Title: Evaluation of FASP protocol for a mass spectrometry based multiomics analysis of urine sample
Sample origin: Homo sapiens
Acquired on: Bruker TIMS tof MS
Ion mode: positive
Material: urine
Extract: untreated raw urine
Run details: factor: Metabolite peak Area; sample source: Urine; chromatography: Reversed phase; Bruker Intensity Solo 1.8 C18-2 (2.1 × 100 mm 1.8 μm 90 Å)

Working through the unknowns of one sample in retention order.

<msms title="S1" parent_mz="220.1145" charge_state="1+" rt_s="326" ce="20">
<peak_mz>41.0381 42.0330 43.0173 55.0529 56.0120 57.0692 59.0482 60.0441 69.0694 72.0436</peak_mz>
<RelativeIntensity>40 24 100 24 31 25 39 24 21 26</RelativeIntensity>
<annotation>"C3H5+ (loss of C6H13NO5)" "C2H4N+ (loss of C7H14O5)" "C2H3O+ (loss of C7H15NO4)" "C4H7+ (loss of C5H11NO5)" "C2H2NO+ (loss of C7H16O4)" "C4H9+ (loss of C5H9NO5)" "C3H7O+ (loss of C6H11NO4)" "C2H6NO+ (loss of C7H12O4)" "C5H9+ (loss of C4H9NO5)" "C3H6NO+ (loss of C6H12O4)"</annotation>
</msms>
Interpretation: [M+H]+ of C9H17NO5; best candidate, uncertain: pantothenic acid, CC(C)(CO)C(O)C(=O)NCCC(=O)O. Confidence 0.58.
Structure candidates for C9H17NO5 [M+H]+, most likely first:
pantothenic acid, CC(C)(CO)C(O)C(=O)NCCC(=O)O: 0.58
none of these: 0.42

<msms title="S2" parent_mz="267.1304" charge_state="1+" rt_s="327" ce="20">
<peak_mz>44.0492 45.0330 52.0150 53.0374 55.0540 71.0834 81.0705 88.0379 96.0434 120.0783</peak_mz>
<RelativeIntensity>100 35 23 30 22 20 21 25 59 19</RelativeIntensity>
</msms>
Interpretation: By mass alone: 88.0379 C3H6NO2+, 81.0705 C6H9+, 71.0834 C5H11+, 55.0540 C4H7+, 45.0330 C2H5O+, 44.0492 C2H6N+. Ranked ion formulas (unconfirmed): C13H19N2O4+ 0.08.

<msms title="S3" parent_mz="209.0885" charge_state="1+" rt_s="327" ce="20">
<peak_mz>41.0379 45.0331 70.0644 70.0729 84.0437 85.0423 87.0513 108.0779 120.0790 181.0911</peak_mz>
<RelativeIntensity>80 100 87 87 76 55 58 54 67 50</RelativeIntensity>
<annotation>"C3H5+ (loss of C7H8N2O3)" "C2H5O+ (loss of C8H8N2O2)" "C4H8N+ (loss of C6H5NO3)" "" "C4H6NO+ (loss of C6H7NO2)" "" "" "" "C8H10N+ (loss of C2H3NO3)" ""</annotation>
</msms>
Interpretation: Best ion formula, uncertain: C10H13N2O3+. This ion alone may not settle the call. Confidence 0.73.

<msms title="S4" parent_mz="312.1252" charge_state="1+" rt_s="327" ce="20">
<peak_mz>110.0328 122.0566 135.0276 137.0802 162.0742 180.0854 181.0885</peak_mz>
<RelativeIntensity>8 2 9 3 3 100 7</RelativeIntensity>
<annotation>"C4H4N3O+" "" "" "" "" "" ""</annotation>
</msms>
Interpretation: [M+H]+ of C12H17N5O5, probably N2,N2-Dimethylguanosine, CN(C)c1nc2c(ncn2C2OC(CO)C(O)C2O)c(=O)[nH]1. Class: Purine nucleosides. Confidence 0.88.
Structure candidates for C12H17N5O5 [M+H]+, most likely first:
N2,N2-Dimethylguanosine, CN(C)c1nc2c(ncn2C2OC(CO)C(O)C2O)c(=O)[nH]1: 0.88
none of these: 0.12

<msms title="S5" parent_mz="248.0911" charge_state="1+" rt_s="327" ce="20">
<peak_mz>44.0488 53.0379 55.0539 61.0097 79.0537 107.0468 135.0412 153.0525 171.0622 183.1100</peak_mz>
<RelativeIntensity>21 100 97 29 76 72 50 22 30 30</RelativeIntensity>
<annotation>"C2H6N+" "C4H5+ (loss of C6H13NO4S)" "C4H7+ (loss of C6H11NO4S)" "C2H5S+ (loss of C8H13NO4)" "C6H7+ (loss of C4H11NO4S)" "C7H7O+ (loss of C3H11NO3S)" "" "C8H9O3+ (loss of C2H9NOS)" "" ""</annotation>
</msms>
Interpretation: Best ion formula, uncertain: C10H18NO4S+. Confidence 0.61.

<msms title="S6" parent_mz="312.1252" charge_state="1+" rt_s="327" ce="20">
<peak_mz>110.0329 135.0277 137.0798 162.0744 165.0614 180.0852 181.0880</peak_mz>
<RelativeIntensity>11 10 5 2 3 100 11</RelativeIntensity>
<annotation>"C4H4N3O+" "" "" "" "" "" ""</annotation>
</msms>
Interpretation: [M+H]+ of C12H17N5O5, probably N2,N2-Dimethylguanosine, CN(C)c1nc2c(ncn2C2OC(CO)C(O)C2O)c(=O)[nH]1. Class: Purine nucleosides. Confidence 0.88.
Structure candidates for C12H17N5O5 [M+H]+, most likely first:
N2,N2-Dimethylguanosine, CN(C)c1nc2c(ncn2C2OC(CO)C(O)C2O)c(=O)[nH]1: 0.88
none of these: 0.12

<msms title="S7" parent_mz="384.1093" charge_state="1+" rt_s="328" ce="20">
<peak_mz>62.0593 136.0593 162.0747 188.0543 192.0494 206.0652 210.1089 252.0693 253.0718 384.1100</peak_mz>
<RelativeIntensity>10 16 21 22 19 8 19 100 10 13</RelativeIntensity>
<annotation>"C2H8NO+" "" "" "" "" "" "" "" "" "C14H18N5O8+ precursor"</annotation>
</msms>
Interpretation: Tentatively S-N6-succinyladenosine, O=C(O)CC(Nc1ncnc2c1ncn2C1OC(CO)C(O)C1O)C(=O)O or a related isomer (C14H17N5O8, [M+H]+). This scan alone may not settle the call. Confidence 0.70.
Structure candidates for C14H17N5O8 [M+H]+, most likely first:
S-N6-succinyladenosine, O=C(O)CC(Nc1ncnc2c1ncn2C1OC(CO)C(O)C1O)C(=O)O: 0.27
none of these: 0.73

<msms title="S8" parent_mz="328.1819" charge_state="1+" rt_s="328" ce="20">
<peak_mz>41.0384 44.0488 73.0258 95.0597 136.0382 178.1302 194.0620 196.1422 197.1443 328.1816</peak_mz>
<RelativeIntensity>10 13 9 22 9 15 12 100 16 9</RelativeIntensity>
<annotation>"C3H5+" "C2H6N+" "" "C5H7N2+" "C7H6NO2+ (loss of C8H20N2O3)" "" "" "C10H18N3O+ (loss of C5H8O4)" "" "C15H26N3O5+ precursor"</annotation>
</msms>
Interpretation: C15H26N3O5+; most likely C15H25N3O5 as [M+H]+. No structure assigned. This scan alone may not settle the call. Confidence 0.77.

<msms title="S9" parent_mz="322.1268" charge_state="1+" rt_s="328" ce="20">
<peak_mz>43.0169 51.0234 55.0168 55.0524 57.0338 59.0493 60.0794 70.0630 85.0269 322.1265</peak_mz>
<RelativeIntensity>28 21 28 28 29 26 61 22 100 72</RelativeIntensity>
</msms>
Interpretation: By mass alone: 70.0630 C4H8N+, 60.0794 C3H10N+, 59.0493 C3H7O+, 57.0338 C3H5O+, 55.0524 C4H7+, 55.0168 C3H3O+, 51.0234 C4H3+, 43.0169 C2H3O+.

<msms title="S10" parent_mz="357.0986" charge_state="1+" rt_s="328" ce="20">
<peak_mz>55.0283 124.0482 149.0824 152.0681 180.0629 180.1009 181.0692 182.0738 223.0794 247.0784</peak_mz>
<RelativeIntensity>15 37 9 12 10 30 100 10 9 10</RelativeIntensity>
<annotation>"C2H3N2+" "C5H6N3O+" "C7H9N4+" "" "" "C10H14NO2+ (loss of C3H3N3O6)" "" "" "" ""</annotation>
</msms>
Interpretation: C13H17N4O8+; most likely C13H16N4O8 as [M+H]+. No structure assigned. This scan alone may not settle the call. Confidence 0.75.

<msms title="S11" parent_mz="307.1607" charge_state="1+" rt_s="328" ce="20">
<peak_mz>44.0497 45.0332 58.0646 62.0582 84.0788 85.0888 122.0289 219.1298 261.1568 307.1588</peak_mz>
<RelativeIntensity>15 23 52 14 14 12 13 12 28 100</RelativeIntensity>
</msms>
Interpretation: Losses from the precursor: CH2O2 to 261.1568. By mass alone: 84.0788 C5H10N+, 62.0582 C2H8NO+, 58.0646 C3H8N+, 45.0332 C2H5O+, 44.0497 C2H6N+. Ranked ion formulas (unconfirmed): C16H23N2O4+ 0.32.

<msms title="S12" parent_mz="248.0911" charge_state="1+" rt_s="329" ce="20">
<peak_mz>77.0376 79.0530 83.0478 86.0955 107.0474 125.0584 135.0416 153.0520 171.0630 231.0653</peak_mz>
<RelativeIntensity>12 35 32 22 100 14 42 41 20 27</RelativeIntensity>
<annotation>"C6H5+ (loss of C4H13NO4S)" "C6H7+ (loss of C4H11NO4S)" "C5H7O+ (loss of C5H11NO3S)" "C5H12N+ (loss of C5H6O4S)" "C7H7O+ (loss of C3H11NO3S)" "C7H9O2+ (loss of C3H9NO2S)" "C8H7O2+ (loss of C2H11NO2S)" "C8H9O3+ (loss of C2H9NOS)" "C8H11O4+ (loss of C2H7NS)" "C10H15O4S+ (loss of NH3)"</annotation>
</msms>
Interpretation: Best ion formula, uncertain: C10H18NO4S+. Confidence 0.80.

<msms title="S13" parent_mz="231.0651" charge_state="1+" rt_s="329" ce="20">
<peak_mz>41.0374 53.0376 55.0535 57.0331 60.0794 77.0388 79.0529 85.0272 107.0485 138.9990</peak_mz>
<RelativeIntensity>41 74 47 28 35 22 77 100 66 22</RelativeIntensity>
<annotation>"C3H5+ (loss of C7H10O4S)" "C4H5+ (loss of C6H10O4S)" "C4H7+ (loss of C6H8O4S)" "C3H5O+ (loss of C7H10O3S)" "" "C6H5+ (loss of C4H10O4S)" "C6H7+ (loss of C4H8O4S)" "C4H5O2+ (loss of C6H10O2S)" "C7H7O+ (loss of C3H8O3S)" ""</annotation>
</msms>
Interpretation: Best ion formula, uncertain: C10H15O4S+. This scan alone may not settle the call. Confidence 0.78.

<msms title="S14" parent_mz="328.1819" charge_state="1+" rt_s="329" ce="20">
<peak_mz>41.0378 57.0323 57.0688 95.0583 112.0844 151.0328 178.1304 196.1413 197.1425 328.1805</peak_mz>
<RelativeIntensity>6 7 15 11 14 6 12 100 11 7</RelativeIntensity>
<annotation>"C3H5+" "C3H5O+" "C4H9+" "C5H7N2+" "C5H10N3+" "C3H7N2O5+ (loss of C12H19N)" "" "C10H18N3O+ (loss of C5H8O4)" "" ""</annotation>
</msms>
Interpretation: Best ion formula, uncertain: C15H26N3O5+. Confidence 0.61.

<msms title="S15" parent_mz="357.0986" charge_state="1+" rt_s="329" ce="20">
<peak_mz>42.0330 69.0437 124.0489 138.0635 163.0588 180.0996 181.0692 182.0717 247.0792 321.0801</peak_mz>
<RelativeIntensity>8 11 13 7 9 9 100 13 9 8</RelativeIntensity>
<annotation>"C2H4N+" "C3H5N2+" "C5H6N3O+" "" "" "" "" "" "" "C13H13N4O6+ (loss of 2 H2O)"</annotation>
</msms>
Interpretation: C13H17N4O8+; most likely C13H16N4O8 as [M+H]+. No structure assigned. Confidence 0.76.
